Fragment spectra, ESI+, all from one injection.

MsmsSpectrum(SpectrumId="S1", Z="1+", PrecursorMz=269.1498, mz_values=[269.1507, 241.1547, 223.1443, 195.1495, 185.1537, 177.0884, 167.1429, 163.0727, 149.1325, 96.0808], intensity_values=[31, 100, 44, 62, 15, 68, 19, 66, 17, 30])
Best ion formula, uncertain: C13H21N2O4+. Likely class: Carboxylic acids and derivatives. RT = 4.0 min.
Structure candidates for C13H20N2O4 [M+H]+, most likely first: CC1CC(C)(C)CC2(C1)NC(=O)N(CC(=O)O)C2=O (14%); CC(C)C1CCC2(CC1)NC(=O)N(CC(=O)O)C2=O (3%); other (83%)
Peak assignments: 96.0808 = C6H10N+ loss of C7H11NO4; 149.1325 = C11H17+ loss of C2H4N2O4; 167.1429 = C11H19O+ loss of C2H2N2O3; 185.1537 = C11H21O2+ loss of C2N2O2; 195.1495 = C11H19N2O+ loss of C2H2O3; 223.1443 = C12H19N2O2+ loss of CH2O2; 241.1547 = C12H21N2O3+ loss of CO; 269.1507 = precursor

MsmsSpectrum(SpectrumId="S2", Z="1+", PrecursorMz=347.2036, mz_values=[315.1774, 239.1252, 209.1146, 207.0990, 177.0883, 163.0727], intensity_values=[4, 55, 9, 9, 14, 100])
Tentatively COCNc1nc(N(COC)COC)nc(N(COC)COC)n1 (C13H26N6O5, [M+H]+). Likely class: Triazines. RT = 3.8 min.
Structure candidates for C13H26N6O5 [M+H]+, most likely first: COCNc1nc(N(COC)COC)nc(N(COC)COC)n1 (69%); other (31%)
Peak assignments: 163.0727 = C6H7N6+ loss of C7H20O5; 177.0883 = C7H9N6+ loss of C6H18O5; 315.1774 = C12H23N6O4+ loss of CH4O

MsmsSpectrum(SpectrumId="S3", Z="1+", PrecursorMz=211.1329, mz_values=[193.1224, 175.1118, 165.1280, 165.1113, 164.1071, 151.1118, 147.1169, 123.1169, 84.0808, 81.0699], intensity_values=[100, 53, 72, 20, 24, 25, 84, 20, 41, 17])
Neutral losses: H2O to 193.1224, 2 H2O to 175.1118, CH2O2 to 165.1280, C2H4O2 to 151.1118. Fragments with one fitting formula: 165.1280 C11H17O+, 164.1071 C10H14NO+, 151.1118 C10H15O+, 81.0699 C6H9+. Formula: undetermined. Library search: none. RT = 3.8 min

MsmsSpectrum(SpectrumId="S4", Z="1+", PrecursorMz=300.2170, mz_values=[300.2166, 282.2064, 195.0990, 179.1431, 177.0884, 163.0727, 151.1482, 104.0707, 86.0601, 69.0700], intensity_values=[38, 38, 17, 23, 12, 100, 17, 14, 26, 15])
The ion is C16H30NO4+. This scan alone may not settle the call. RT = 3.8 min.
Peak assignments: 69.0700 = C5H9+; 86.0601 = C4H8NO+; 104.0707 = C4H10NO2+ loss of C12H20O2; 151.1482 = C11H19+ loss of C5H11NO4; 179.1431 = C12H19O+ loss of C4H11NO3; 282.2064 = C16H28NO3+ loss of H2O; 300.2166 = precursor

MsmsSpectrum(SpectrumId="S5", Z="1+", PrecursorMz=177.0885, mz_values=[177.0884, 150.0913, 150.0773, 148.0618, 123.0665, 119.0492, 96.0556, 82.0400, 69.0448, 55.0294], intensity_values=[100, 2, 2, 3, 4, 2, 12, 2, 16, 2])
Best ion formula, uncertain: C7H9N6+. RT = 3.8 min.
Peak assignments: 55.0294 = C2H3N2+ loss of C5H6N4; 69.0448 = C3H5N2+ loss of C4H4N4; 82.0400 = C3H4N3+ loss of C4H5N3; 96.0556 = C4H6N3+ loss of C3H3N3; 123.0665 = C5H7N4+ loss of C2H2N2; 148.0618 = C6H6N5+ loss of CH3N; 150.0773 = C6H8N5+ loss of HCN; 177.0884 = precursor

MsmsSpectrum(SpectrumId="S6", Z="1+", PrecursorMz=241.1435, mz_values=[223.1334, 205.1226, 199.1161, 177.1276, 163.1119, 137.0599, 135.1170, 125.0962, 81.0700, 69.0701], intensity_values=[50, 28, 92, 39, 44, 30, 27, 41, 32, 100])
C13H21O4+; most likely C13H20O4 as [M+H]+. No structure assigned. RT = 3.9 min.
Structure candidates for C13H20O4 [M+H]+, most likely first: Mycenolide A, CC(=O)C(C)(O)CCCCCC1C=CC(=O)O1 (7%); 10-hydroxy-10-methyl-9-oxo-dodec-2-en-1,4-olide, CCC(C)(O)C(=O)CCCCC1C=CC(=O)O1 (6%); other (87%)
Peak assignments: 69.0701 = C5H9+ loss of C8H12O4; 81.0700 = C6H9+ loss of C7H12O4; 125.0962 = C8H13O+ loss of C5H8O3; 137.0599 = C8H9O2+ loss of C5H12O2; 163.1119 = C11H15O+ loss of C2H6O3; 177.1276 = C12H17O+ loss of CH2O2 + H2O; 205.1226 = C13H17O2+ loss of 2 H2O; 223.1334 = C13H19O3+ loss of H2O

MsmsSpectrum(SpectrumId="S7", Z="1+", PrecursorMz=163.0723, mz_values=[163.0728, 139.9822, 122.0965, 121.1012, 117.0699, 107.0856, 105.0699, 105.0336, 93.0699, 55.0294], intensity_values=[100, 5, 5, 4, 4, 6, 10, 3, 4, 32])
Fragments with one fitting formula: 107.0856 C8H11+, 93.0699 C7H9+, 55.0294 C2H3N2+. Formula: undetermined. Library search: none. RT = 3.8 min

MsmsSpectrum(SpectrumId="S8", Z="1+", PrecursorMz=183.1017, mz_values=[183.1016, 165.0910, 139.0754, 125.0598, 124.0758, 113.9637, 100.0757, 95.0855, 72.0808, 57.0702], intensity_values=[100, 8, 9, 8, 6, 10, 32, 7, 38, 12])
The ion is C10H15O3+. RT = 3.7 min

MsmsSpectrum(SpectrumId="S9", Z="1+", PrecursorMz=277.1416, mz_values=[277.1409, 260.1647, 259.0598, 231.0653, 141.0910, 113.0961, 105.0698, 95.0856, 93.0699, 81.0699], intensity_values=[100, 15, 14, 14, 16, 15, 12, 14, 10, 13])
Fragments with one fitting formula: 141.0910 C8H13O2+, 113.0961 C7H13O+, 105.0698 C8H9+, 95.0856 C7H11+, 93.0699 C7H9+, 81.0699 C6H9+. Formula: undetermined. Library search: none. RT = 4.0 min

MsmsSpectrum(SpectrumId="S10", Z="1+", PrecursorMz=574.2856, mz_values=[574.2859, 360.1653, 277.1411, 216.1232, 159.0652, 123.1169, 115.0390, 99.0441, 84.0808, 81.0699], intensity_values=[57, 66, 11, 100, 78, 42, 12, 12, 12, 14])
Best ion formula, uncertain: C27H44NO12+. RT = 4.0 min.
Peak assignments: 81.0699 = C6H9+; 84.0808 = C5H10N+; 99.0441 = C5H7O2+; 115.0390 = C5H7O3+; 159.0652 = C7H11O4+; 216.1232 = C10H18NO4+; 360.1653 = C16H26NO8+; 574.2859 = precursor

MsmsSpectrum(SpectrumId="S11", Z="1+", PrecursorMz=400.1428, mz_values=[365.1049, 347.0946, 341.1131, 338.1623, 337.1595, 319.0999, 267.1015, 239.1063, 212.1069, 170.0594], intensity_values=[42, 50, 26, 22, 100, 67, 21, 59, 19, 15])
C18H26NO7S+; most likely C18H22O7S as [M+NH4]+. No structure assigned. RT = 3.9 min.
Peak assignments: 170.0594 = C11H8NO+; 212.1069 = C14H14NO+ loss of C4H12O6S; 239.1063 = C16H15O2+ loss of C2H11NO5S; 267.1015 = C17H15O3+ loss of CH11NO4S; 319.0999 = C17H19O4S+ loss of CH7NO3; 347.0946 = C18H19O5S+ loss of 2 H2O + NH3; 365.1049 = C18H21O6S+ loss of H2O + NH3

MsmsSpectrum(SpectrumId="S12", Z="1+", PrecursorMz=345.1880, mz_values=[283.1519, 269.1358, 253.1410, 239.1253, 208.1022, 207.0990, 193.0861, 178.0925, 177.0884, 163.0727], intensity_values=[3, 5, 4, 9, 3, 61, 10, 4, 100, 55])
Best ion formula, uncertain: C15H30NaO7+. This ion alone may not settle the call. RT = 3.8 min.
Peak assignments: 239.1253 = C11H20NaO4+ loss of C4H10O3; 269.1358 = C12H22NaO5+ loss of C3H8O2

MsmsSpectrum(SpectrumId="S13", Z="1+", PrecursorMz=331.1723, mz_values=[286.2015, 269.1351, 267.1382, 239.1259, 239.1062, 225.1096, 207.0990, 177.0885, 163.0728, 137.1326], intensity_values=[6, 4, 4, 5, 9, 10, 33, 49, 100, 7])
Best ion formula, uncertain: C12H23N6O5+. RT = 3.8 min.
Structure candidates, most likely first: COCN(COC)c1nc(NC=O)nc(N(COC)COC)n1 as [M+H]+ (8%); COCN(CO)c1nc(N(CO)COC)nc(N(CO)COC)n1 as [M+H-H2O]+ (6%); COCN(CO)c1nc(N(CO)CO)nc(N(COC)COC)n1 as [M+H-H2O]+ (3%); other (83%)
Peak assignments: 163.0728 = C6H7N6+ loss of C6H16O5; 177.0885 = C7H9N6+ loss of C5H14O5; 225.1096 = C8H13N6O2+ loss of C4H10O3; 239.1259 = C9H15N6O2+ loss of C3H8O3; 269.1351 = C10H17N6O3+ loss of C2H6O2

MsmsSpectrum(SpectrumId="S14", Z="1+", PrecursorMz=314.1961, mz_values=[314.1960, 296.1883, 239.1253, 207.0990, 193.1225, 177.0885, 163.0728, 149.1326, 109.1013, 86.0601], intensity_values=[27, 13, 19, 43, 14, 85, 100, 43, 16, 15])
Best ion formula, uncertain: C16H28NO5+. Some main peaks are unassigned, so the spectrum may be mixed. RT = 3.9 min

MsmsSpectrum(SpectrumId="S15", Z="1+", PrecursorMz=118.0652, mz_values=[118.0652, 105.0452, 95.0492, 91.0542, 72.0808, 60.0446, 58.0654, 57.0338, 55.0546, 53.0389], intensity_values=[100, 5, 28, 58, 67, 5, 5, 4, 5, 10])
Best ion formula, uncertain: C8H8N+. RT = 4.0 min

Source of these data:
Organism or sample type: Alternaria
Mass spectrometer: Q Exactive
Time: 3 weeks
Material: fungal culture extract
Extract: ethyl acetate
Method: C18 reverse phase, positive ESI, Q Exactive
Study: Chemical and Genetic Fungal Diversity
